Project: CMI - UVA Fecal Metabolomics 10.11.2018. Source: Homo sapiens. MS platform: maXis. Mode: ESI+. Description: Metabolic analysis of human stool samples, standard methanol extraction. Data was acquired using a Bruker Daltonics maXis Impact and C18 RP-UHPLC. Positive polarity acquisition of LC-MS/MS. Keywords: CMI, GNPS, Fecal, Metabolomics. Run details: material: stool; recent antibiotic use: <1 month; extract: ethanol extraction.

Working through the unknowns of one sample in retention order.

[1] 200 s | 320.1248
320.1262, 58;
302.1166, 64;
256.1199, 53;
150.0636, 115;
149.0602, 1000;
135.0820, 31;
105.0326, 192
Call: C15H18N3O5+; most likely C15H17N3O5 as [M+H]+. No structure assigned.
Peaks: 320.1262: C15H18N3O5+ (precursor); 149.0602: C9H9O2+; 105.0326: C7H5O+

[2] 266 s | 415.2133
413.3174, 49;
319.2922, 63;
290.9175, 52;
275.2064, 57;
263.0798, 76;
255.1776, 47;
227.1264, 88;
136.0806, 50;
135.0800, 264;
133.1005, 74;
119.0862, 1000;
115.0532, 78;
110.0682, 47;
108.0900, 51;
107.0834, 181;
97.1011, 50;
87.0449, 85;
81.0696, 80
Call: Tentative composition C24H31O6+.
Possible structures (probability): 0.14 Dimethyldibenzylidene sorbitol, Cc1ccc(C2OC3COC(c4ccc(C)c(C)c4)OC3C(C(O)CO)O2)cc1C as [M+H]+; 0.04 COCC(Cc1ccc(OC)c(OC)c1)C(COC)Cc1cc(OC)c2c(c1)OCO2 as [M+H-H2O]+; 0.82 none of these
Peaks: 227.1264: C12H19O4+; 135.0800: C9H11O+; 133.1005: C10H13+; 119.0862: C9H11+; 115.0532: C9H7+; 97.1011: C7H13+; 87.0449: C4H7O2+; 81.0696: C6H9+

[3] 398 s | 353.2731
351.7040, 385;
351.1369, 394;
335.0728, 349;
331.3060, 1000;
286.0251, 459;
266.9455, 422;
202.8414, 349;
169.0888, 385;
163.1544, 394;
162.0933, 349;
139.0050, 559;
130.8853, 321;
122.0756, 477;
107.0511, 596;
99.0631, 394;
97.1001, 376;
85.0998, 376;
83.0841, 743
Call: By mass alone: 163.1544 C6H19N4O+, 97.1001 C7H13+. Formula: undetermined. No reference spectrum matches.

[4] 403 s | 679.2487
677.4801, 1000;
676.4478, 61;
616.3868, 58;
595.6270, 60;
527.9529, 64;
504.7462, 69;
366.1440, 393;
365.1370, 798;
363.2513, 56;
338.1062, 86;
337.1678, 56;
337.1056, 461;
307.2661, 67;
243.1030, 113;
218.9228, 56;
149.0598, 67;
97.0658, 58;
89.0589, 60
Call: By mass alone: 97.0658 C6H9O+, 89.0589 C4H9O2+. Formula: undetermined. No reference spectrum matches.

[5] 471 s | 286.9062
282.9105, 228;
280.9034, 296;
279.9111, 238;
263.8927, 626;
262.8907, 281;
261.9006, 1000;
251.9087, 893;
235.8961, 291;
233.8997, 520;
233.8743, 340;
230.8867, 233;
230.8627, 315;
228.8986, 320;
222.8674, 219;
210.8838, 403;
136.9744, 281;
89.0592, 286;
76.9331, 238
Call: Formula: undetermined. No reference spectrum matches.
